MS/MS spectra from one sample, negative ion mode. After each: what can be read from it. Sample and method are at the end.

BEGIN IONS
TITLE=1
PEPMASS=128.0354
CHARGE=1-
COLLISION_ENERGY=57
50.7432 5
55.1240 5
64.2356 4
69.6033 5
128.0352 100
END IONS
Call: Ion formula C5H6NO3-; adduct and structure open. A better scan would help confirm this. Retention 4.5 min.

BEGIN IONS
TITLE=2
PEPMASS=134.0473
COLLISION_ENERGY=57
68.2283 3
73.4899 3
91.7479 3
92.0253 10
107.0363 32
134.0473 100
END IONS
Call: [M-H]- of C5H5N5, probably Adenine, Nc1nc[nH]c2ncnc1-2. Retention 4.5 min.
Possible structures for C5H5N5 [M-H]- (probability): Adenine, Nc1nc[nH]c2ncnc1-2: 0.80 | 3H-imidazo[4,5-b]pyrazin-5-amine, Nc1cnc2nc[nH]c2n1: 0.04 | 2-Aminopurine, Nc1ncc2[nH]cnc2n1: 0.04 | something else: 0.12
Assigned peaks: 92.0253: C4H2N3- loss of CH2N2 | 107.0363: C4H3N4- loss of HCN | 134.0473: precursor

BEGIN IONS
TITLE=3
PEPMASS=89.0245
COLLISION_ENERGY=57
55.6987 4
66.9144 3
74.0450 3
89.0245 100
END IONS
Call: Ion formula C3H5O3-; adduct and structure open. A better scan would help confirm this. Retention 4.6 min.

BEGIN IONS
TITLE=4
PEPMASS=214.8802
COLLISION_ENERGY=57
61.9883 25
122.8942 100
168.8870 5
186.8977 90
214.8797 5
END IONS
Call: Reads as inorganic or metal-containing ion. Retention 4.6 min.

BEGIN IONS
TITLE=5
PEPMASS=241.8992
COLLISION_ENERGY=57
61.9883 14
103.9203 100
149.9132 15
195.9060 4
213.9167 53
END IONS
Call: Reads as inorganic or metal-containing ion. Retention 4.6 min.

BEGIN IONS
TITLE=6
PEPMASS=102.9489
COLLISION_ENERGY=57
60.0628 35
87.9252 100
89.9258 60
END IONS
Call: Reads as inorganic or metal-containing ion. A better scan would help confirm this. Retention 4.6 min.

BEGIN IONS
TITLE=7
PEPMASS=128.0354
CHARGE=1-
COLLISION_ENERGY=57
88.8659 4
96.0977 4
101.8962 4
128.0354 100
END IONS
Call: Ion formula C5H6NO3-; adduct and structure open. Retention 4.6 min.

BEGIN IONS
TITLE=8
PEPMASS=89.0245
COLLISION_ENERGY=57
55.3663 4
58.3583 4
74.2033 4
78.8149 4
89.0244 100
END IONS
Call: Best ion formula, uncertain: C3H5O3-. A better scan would help confirm this. Retention 4.7 min.

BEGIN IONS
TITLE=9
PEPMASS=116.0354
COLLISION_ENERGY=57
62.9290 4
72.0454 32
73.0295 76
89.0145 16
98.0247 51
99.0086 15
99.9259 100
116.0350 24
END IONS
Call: Ion formula C4H6NO3-; adduct and structure open. Retention 4.7 min.
Assigned peaks: 72.0454: C3H6NO- loss of CO2 | 73.0295: C3H5O2- loss of HNCO | 98.0247: C4H4NO2- loss of H2O | 99.0086: C4H3O3- loss of NH3 | 116.0350: precursor

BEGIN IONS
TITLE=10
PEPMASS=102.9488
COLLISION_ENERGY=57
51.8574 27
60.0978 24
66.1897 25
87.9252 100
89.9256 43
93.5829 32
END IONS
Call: Reads as inorganic or metal-containing ion. A better scan would help confirm this. Retention 4.7 min.

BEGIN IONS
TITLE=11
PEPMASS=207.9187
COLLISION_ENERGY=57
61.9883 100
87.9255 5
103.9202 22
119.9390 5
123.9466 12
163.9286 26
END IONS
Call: Reads as inorganic or metal-containing ion. Retention 4.7 min.

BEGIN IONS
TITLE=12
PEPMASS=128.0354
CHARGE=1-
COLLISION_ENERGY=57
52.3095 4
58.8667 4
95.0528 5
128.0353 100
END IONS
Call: Ion formula C5H6NO3-; adduct and structure open. A better scan would help confirm this. Retention 4.7 min.

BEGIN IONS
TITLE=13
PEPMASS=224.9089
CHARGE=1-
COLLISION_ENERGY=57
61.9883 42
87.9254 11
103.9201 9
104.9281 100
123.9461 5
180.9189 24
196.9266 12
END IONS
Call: Reads as inorganic or metal-containing ion. Retention 4.7 min.

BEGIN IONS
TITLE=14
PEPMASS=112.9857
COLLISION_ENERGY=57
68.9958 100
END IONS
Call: [M-H]- of C2HF3O2, probably Trifluoroacetic acid, O=C(O)C(F)(F)F. A better scan would help confirm this. Retention 4.7 min.
Possible structures for C2HF3O2 [M-H]- (probability): Trifluoroacetic acid, O=C(O)C(F)(F)F: 0.76 | something else: 0.24
Assigned peaks: 68.9958: CF3- loss of CO2

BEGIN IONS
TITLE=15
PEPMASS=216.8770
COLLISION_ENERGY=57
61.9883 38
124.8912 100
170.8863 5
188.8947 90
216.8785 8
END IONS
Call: Reads as inorganic or metal-containing ion. Retention 4.7 min.

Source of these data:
Species named by the depositors: Eggerthella lenta
Acquired on: Thermo Q Exactive HF hybrid Orbitrap
Sample metadata: sample: R_c_TP3i_1; time: 44; strain: c
Project: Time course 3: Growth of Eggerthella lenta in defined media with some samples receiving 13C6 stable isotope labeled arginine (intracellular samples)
